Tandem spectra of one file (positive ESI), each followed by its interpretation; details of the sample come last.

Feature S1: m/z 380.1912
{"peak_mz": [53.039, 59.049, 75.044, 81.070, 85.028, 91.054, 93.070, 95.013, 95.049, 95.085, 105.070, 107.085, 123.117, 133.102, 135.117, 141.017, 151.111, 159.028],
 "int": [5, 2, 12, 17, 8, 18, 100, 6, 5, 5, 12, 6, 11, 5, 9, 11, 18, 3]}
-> By mass alone: 151.111 C10H15O+, 135.117 C10H15+, 123.117 C9H15+, 107.085 C8H11+, 105.070 C8H9+, 95.085 C7H11+, 95.013 C5H3O2+, 93.070 C7H9+, 91.054 C7H7+, 85.028 C4H5O2+, 81.070 C6H9+, 75.044 C3H7O2+, 53.039 C4H5+. Commonly read as 91.054 (benzyl or tropylium), though other structures fit. RT = 8.1 min

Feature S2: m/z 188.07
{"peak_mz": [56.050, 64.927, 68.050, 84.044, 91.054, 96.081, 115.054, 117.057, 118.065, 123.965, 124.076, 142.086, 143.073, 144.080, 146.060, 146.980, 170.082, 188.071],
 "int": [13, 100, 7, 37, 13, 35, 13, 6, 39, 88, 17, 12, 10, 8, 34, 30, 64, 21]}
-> By mass alone: 124.076 C7H10NO+, 118.065 C8H8N+, 115.054 C9H7+, 96.081 C6H10N+, 91.054 C7H7+, 84.044 C4H6NO+, 68.050 C4H6N+, 56.050 C3H6N+. Commonly read as 84.044 (glutamate or glutamine fragment), though other structures fit. RT = 7.9 min

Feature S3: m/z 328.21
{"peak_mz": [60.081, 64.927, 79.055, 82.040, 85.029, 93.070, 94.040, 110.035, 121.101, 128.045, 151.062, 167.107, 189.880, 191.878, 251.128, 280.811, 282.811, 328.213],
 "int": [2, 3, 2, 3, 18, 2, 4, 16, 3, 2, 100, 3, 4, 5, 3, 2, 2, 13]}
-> By mass alone: 110.035 C4H4N3O+, 85.029 C4H5O2+. Commonly read as 85.029 (the acylcarnitine marker), though other structures fit. RT = 7.9 min

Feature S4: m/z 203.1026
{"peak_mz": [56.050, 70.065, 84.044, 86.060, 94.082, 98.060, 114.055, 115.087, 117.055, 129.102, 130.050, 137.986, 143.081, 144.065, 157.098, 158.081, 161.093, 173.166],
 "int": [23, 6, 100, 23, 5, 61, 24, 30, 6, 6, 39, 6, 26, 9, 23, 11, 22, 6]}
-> By mass alone: 158.081 C7H12NO3+, 144.065 C6H10NO3+, 143.081 C6H11N2O2+, 130.050 C5H8NO3+, 117.055 C5H9O3+, 115.087 C5H11N2O+, 114.055 C5H8NO2+, 98.060 C5H8NO+, 86.060 C4H8NO+, 84.044 C4H6NO+, 70.065 C4H8N+, 56.050 C3H6N+. Commonly read as 84.044 (glutamate or glutamine fragment), though other structures fit. RT = 8.0 min

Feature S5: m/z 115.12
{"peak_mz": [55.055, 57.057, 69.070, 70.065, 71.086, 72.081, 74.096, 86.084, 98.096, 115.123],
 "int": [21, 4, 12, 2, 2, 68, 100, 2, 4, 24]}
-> Unassigned. RT = 8.0 min

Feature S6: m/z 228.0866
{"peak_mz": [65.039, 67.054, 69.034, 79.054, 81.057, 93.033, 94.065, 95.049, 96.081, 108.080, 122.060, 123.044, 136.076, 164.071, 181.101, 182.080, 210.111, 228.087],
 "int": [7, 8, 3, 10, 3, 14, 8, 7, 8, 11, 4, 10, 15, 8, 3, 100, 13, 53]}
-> By mass alone: 136.076 C8H10NO+, 123.044 C7H7O2+, 108.080 C7H10N+, 96.081 C6H10N+, 95.049 C6H7O+, 94.065 C6H8N+, 93.033 C6H5O+, 79.054 C6H7+, 67.054 C5H7+, 65.039 C5H5+. RT = 8.1 min

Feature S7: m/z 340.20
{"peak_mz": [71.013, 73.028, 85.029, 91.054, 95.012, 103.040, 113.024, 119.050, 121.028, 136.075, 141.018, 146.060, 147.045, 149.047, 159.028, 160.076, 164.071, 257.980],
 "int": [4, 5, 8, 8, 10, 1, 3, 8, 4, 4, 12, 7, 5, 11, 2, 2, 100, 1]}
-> By mass alone: 95.012 C5H3O2+, 91.054 C7H7+, 85.029 C4H5O2+. RT = 8.1 min

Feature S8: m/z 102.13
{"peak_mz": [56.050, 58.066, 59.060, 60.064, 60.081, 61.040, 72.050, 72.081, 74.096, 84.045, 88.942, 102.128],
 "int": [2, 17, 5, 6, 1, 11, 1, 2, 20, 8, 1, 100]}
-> By mass alone: 58.066 C3H8N+. RT = 8.1 min

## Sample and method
Sample origin: Homo sapiens
MS platform: Q Exactive
Sample metadata: clinical group: resistant hypertension patients; extract: chloroform/methanol/water (1:3:1); method: pHILIC, Q Exactive, positive mode MS/MS; material: urine; smoking: NonSmoker
Study: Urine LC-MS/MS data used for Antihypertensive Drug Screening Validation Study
